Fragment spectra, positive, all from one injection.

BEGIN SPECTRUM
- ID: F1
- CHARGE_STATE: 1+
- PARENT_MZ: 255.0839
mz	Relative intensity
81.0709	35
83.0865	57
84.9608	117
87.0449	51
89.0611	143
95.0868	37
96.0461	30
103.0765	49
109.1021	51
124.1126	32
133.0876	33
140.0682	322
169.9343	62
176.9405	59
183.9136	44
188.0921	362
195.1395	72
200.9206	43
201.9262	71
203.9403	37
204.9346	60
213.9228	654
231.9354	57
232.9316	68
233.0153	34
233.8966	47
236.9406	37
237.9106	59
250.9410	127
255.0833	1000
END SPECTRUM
By mass alone: 103.0765 C5H11O2+, 95.0868 C7H11+, 89.0611 C4H9O2+, 87.0449 C4H7O2+, 83.0865 C6H11+, 81.0709 C6H9+. Commonly read as 89.0611 (polyethylene glycol unit), though other structures fit. It comes off at 0.3 min.

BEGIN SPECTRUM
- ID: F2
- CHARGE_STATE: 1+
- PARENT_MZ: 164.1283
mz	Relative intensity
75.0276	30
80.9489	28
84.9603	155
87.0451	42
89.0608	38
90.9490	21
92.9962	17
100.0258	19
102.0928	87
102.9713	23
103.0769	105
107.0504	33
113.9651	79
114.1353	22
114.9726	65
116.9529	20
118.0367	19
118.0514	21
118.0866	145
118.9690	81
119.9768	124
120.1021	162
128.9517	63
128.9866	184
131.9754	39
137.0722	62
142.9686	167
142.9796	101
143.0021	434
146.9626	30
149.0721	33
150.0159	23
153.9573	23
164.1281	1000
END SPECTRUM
Ion formula probably C7H18NO3+. It comes off at 0.3 min.

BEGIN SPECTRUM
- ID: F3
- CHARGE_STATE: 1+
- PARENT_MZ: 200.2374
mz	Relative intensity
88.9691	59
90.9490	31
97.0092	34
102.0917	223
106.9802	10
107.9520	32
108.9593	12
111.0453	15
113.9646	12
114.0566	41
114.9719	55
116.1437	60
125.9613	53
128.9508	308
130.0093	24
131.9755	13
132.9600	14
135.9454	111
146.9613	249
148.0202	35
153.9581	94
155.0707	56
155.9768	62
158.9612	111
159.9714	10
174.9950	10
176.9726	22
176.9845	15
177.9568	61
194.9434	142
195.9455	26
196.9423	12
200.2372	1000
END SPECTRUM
Reads as inorganic or metal-containing ion. Estimated probability 0.80. It comes off at 0.3 min.

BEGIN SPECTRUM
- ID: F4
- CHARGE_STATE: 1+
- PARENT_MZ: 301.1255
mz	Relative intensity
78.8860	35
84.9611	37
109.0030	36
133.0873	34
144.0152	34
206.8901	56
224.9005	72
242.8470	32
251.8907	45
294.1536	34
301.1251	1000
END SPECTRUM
Ion formula probably C12H22NaO7+. This scan alone may not settle the call. It comes off at 0.2 min.

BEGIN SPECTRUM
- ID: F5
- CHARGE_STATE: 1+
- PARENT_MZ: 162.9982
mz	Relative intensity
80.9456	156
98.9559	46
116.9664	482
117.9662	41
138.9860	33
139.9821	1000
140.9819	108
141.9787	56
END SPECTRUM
Reads as inorganic or metal-containing ion. Estimated probability 0.80. It comes off at 0.2 min.

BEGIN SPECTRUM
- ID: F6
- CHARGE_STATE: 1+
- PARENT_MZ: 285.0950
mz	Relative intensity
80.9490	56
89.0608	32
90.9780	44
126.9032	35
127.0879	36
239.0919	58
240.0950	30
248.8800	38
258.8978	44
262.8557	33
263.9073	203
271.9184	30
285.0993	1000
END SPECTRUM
By mass alone: 127.0879 C6H11N2O+, 89.0608 C4H9O2+. Commonly read as 89.0608 (polyethylene glycol unit), though other structures fit. It comes off at 0.3 min.

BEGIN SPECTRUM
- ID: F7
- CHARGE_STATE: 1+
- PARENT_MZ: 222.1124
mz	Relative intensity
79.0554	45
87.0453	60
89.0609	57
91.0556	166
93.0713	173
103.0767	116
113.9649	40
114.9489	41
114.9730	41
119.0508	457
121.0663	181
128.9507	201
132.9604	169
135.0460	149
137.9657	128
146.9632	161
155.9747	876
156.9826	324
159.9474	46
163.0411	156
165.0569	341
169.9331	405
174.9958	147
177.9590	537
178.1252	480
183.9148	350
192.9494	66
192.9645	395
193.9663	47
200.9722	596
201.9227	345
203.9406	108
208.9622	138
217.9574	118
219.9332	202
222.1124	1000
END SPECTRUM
Ion formula probably C12H16NO3+. This scan alone may not settle the call. Some main peaks are unassigned, so the spectrum may be mixed. It comes off at 0.4 min.

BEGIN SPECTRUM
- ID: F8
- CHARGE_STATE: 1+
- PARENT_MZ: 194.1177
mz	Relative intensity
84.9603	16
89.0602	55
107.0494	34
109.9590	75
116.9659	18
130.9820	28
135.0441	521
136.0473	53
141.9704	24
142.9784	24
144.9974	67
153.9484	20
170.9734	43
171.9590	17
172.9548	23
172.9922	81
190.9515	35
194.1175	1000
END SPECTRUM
Ion formula probably C11H16NO2+. Estimated probability 0.60. It comes off at 0.4 min.
Fragment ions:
  194.1175: C11H16NO2+ (precursor)
  135.0441: C8H7O2+ (loss of C3H9N)
  107.0494: C7H7O+ (loss of C4H9NO)

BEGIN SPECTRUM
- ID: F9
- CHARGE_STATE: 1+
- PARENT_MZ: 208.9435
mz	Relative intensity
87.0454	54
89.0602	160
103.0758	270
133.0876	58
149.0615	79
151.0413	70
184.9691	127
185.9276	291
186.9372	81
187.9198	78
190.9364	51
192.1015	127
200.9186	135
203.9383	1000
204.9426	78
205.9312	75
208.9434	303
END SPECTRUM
Reads as inorganic or metal-containing ion. Estimated probability 0.80. It comes off at 0.2 min.

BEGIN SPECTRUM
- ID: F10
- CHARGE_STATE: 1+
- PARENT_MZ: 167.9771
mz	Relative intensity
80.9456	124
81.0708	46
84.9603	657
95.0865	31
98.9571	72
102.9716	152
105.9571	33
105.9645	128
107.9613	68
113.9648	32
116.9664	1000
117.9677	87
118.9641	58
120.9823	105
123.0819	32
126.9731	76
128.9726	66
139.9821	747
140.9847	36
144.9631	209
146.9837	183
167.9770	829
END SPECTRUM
Reads as inorganic or metal-containing ion. Estimated probability 0.80. It comes off at 0.2 min.

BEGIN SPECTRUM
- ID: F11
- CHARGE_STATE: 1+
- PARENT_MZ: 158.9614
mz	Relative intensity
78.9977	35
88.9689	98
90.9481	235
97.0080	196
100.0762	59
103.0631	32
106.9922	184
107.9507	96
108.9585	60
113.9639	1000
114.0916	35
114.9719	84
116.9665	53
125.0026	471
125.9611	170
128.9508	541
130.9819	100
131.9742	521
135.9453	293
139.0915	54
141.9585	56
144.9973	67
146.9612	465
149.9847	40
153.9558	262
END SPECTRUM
Reads as inorganic or metal-containing ion. Estimated probability 0.80. It comes off at 0.4 min.

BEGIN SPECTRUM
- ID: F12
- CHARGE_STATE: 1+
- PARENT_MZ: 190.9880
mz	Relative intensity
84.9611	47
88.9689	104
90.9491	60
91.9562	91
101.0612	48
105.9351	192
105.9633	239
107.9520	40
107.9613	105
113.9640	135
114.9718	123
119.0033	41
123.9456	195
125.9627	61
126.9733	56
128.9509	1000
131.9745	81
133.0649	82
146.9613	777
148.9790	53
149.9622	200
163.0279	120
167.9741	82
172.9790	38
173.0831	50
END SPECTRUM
Reads as inorganic or metal-containing ion. Estimated probability 0.80. It comes off at 0.4 min.

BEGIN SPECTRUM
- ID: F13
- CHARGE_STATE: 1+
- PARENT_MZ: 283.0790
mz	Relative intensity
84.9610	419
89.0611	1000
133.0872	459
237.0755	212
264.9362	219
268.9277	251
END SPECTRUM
Mass differences fit CH2O2 to 237.0755. By mass alone: 133.0872 C6H13O3+, 89.0611 C4H9O2+. Commonly read as 133.0872 (polyethylene glycol unit), 89.0611 (polyethylene glycol unit), though other structures fit. It comes off at 0.4 min.

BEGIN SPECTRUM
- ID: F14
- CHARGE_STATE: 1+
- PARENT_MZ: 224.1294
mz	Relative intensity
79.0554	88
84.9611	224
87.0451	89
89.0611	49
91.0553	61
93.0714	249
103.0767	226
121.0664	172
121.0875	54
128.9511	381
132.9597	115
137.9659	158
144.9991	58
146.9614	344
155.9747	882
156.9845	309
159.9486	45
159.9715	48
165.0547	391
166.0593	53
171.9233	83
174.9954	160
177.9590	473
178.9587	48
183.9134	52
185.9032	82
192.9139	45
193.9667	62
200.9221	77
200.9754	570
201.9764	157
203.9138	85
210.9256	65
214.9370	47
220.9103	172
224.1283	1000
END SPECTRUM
Ion formula C12H18NO3+; adduct and structure open. This scan alone may not settle the call. Some main peaks are unassigned, so the spectrum may be mixed. It comes off at 0.4 min.

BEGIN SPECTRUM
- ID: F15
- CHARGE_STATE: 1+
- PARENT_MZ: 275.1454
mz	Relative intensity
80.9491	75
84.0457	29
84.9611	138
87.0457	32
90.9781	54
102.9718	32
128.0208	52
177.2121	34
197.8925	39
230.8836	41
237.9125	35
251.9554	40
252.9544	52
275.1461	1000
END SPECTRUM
Ion formula C11H24NaO6+; adduct and structure open. This ion alone may not settle the call. It comes off at 0.3 min.

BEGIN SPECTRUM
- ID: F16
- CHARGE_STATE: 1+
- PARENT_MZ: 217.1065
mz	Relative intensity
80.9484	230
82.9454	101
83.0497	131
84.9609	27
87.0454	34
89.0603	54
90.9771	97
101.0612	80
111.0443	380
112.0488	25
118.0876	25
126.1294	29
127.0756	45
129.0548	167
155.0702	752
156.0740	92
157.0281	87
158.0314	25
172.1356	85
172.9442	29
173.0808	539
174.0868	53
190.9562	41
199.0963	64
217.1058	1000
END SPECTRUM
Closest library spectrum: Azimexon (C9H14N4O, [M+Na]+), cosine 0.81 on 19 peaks; too weak to name it. By mass alone: 89.0603 C4H9O2+. It comes off at 0.3 min.

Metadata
Sample origin: Homo sapiens
Instrument: Q Exactive
Study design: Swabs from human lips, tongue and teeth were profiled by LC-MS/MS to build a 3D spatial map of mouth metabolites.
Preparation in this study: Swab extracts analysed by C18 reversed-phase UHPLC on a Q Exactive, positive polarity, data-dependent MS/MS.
Material: mouth swab
Method: C18 RP-UHPLC, Q Exactive, positive mode
Project: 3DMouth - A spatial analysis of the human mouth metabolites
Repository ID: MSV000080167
